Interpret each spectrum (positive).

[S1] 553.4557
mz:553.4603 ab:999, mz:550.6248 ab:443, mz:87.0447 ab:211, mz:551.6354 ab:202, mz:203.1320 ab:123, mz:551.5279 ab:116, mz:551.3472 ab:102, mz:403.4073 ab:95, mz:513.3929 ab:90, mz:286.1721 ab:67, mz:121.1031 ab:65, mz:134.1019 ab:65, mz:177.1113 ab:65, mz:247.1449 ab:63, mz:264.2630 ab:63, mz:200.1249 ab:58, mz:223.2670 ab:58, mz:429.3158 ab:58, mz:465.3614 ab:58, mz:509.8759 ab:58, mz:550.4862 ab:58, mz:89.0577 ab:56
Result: Fragments with one fitting formula: 87.0447 C4H7O2+. RT 606 s.

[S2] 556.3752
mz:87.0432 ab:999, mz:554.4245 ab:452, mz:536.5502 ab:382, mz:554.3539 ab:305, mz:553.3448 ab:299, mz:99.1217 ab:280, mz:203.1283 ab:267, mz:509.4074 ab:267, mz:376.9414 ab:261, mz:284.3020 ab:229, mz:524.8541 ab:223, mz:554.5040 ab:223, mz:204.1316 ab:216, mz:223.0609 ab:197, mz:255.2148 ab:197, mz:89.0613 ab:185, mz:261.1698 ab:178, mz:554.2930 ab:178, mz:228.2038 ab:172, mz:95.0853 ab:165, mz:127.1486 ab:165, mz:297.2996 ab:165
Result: Fragments with one fitting formula: 127.1486 C9H19+, 95.0853 C7H11+, 87.0432 C4H7O2+. RT 630 s.

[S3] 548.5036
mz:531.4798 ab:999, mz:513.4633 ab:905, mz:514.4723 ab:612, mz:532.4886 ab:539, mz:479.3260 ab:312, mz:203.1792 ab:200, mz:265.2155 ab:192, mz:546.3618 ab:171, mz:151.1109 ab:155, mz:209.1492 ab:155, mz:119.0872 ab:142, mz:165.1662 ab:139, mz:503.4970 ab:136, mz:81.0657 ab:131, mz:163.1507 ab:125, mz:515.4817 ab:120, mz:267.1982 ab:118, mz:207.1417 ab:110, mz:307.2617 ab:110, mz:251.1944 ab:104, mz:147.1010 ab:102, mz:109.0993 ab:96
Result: Mass differences fit H2O + NH3 to 513.4633. RT 610 s.

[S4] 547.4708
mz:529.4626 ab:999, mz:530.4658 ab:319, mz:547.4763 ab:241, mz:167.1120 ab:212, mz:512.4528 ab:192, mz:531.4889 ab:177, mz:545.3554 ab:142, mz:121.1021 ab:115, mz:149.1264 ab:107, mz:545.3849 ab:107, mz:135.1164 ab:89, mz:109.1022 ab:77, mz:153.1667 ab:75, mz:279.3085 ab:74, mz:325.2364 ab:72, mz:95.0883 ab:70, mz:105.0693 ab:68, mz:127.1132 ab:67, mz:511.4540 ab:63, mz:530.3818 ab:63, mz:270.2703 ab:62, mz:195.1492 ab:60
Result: Tentative composition C35H63O4+. RT 561 s.

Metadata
Source: Homo sapiens
MS platform: maXis impact HD
Sample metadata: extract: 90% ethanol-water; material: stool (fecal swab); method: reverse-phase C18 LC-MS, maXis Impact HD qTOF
Dataset: American Gut Phase 1 - Metabolomics
